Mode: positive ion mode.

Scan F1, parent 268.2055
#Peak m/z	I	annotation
268.206	1000	C19H26N+ (precursor)
196.112	95	C14H14N+
184.112	196	C13H14N+
183.104	180	C13H13N+•
182.096	225	C13H12N+
168.081	102	C12H10N+
144.081	325	C10H10N+
136.062	120
94.065	124	C6H8N+
91.055	85	C7H7+
Result: Ion formula probably C19H26N+. Collision energy 27.5.

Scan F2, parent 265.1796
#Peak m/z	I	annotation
201.164	520	C15H21+
149.096	1000	C10H13O+
143.070	332	C7H11O3+
131.086	355	C10H11+
107.086	333	C8H11+
93.070	477	C7H9+
81.071	267	C6H9+
79.055	648	C6H7+
69.071	398	C5H9+
67.055	292	C5H7+
Result: A weak lead: FA 16:4;O, C16H24O3, [M+H]+. Collision energy 27.5.

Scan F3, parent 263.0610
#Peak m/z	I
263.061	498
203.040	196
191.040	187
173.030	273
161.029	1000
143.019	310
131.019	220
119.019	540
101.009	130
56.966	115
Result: Mass differences fit C2H4O2 to 203.040, C5H8O4 to 131.019, C6H10O5 to 101.009. Collision energy 27.5.

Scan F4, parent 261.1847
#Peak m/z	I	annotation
163.075	1000	C10H11O2+
135.080	677	C9H11O+
121.101	461	C9H13+
107.086	560	C8H11+
93.070	896	C7H9+
91.055	846	C7H7+
81.070	600	C6H9+
79.055	982	C6H7+
67.055	592	C5H7+
55.019	837	C3H3O+
Result: C17H25O2+; most likely C17H24O2 as [M+H]+. No structure assigned. Collision energy 27.5.
Structure candidates for C17H24O2 [M+H]+, most likely first: falcarindiol, C=CC(O)C#CC#CC(O)C=CCCCCCCC (0.46) | 1-hydroxyheptadec-9-en-4,6-diyn-3-one, CCCCCCCC=CCC#CC#CC(=O)CCO (0.13) | none of these (0.41)

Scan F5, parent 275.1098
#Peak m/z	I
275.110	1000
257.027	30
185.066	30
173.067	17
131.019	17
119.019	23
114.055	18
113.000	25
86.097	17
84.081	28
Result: Low-mass fragments fit 114.055 C5H8NO2+. Collision energy 27.5.

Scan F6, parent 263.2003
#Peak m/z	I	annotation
263.201	853	C17H27O2+ (precursor)
227.179	741	C17H23+
151.075	587	C9H11O2+
123.081	894	C8H11O+
109.065	516	C7H9O+
107.086	532	C8H11+
105.070	555	C8H9+
95.086	1000	C7H11+
81.070	697	C6H9+
69.071	910	C5H9+
Result: C17H27O2+; most likely C17H26O2 as [M+H]+. No structure assigned. Collision energy 27.5.

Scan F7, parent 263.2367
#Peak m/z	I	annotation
263.237	644	C18H31O+ (precursor)
245.226	295	C18H29+
123.117	182	C9H15+
109.101	413	C8H13+
95.086	829	C7H11+
93.070	243	C7H9+
91.055	187	C7H7+
81.070	1000	C6H9+
79.055	251	C6H7+
67.055	850	C5H7+
Result: The ion is C18H31O+. Likely class: Fatty Acyls. Collision energy 27.5.

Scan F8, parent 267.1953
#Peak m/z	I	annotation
151.112	271	C10H15O+
149.096	219	C10H13O+
99.081	842	C6H11O+
95.086	153	C7H11+
91.055	212	C7H7+
81.071	209	C6H9+
81.034	206	C5H5O+
71.086	1000	C5H11+
69.071	156	C5H9+
67.055	224	C5H7+
Result: A weak lead: FA 16:3;O, C16H26O3, [M+H]+. Collision energy 27.5.

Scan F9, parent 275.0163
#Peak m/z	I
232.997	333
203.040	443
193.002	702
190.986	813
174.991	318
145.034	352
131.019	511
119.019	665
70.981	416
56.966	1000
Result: Reads as calcium adduct ion (CaC4H13NO10+). Collision energy 27.5.

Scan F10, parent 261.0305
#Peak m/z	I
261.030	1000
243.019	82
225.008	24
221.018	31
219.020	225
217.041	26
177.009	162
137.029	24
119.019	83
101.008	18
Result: Mass differences fit H2O to 243.019, C2H2O to 219.020, CO2 to 217.041. Collision energy 27.5.

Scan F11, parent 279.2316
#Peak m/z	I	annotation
279.232	528	C18H31O2+ (precursor)
149.023	1000
113.096	197	C7H13O+
109.101	220	C8H13+
95.086	595	C7H11+
85.102	190	C6H13+
81.070	833	C6H9+
71.086	179	C5H11+
67.055	734	C5H7+
57.071	197	C4H9+
Result: The ion is C18H31O2+. Likely class: Fatty Acyls. Collision energy 27.5.

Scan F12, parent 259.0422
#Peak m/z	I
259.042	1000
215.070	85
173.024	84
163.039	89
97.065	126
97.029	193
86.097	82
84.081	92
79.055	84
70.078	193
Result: No confident match or formula. Collision energy 27.5.

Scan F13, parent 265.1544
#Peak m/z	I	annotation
166.086	109	C9H12NO2+
136.062	76
120.081	124	C8H10N+
72.081	1000	C4H10N+
55.055	120	C4H7+
Result: Likely Valylphenylalanine, CC(C)C(N)C(=O)NC(Cc1ccccc1)C(=O)O or a close isomer (C14H20N2O3, [M+H]+). Likely class: Carboxylic acids and derivatives. Collision energy 27.5.
Structure candidates for C14H20N2O3 [M+H]+, most likely first: Valylphenylalanine, CC(C)C(N)C(=O)NC(Cc1ccccc1)C(=O)O (0.77) | none of these (0.23)

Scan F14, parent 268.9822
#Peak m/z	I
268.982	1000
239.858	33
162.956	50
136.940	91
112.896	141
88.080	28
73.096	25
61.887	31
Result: Reads as inorganic or metal-containing ion. Collision energy 27.5.

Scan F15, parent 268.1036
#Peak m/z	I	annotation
268.104	43	C10H14N5O4+ (precursor)
136.062	1000	C5H6N5+
Result: C10H14N5O4+; most likely C10H13N5O4 as [M+H]+. No structure assigned. Collision energy 27.5.
Structure candidates for C10H13N5O4 [M+H]+, most likely first: Adenosine, Nc1ncnc2c1ncn2C1OC(CO)C(O)C1O (0.30) | 2-(hydroxymethyl)-5-(2-imino-1H-purin-9-yl)oxolane-3,4-diol, N=c1nc2c(c[nH]1)ncn2C1OC(CO)C(O)C1O (0.04) | none of these (0.66)

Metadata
Organism listed for the study: Oenanthe javanica
MS platform: Q Exactive
Project: Reference metabolome of Oenanthe javanica, several tissues, redundant spectra removed
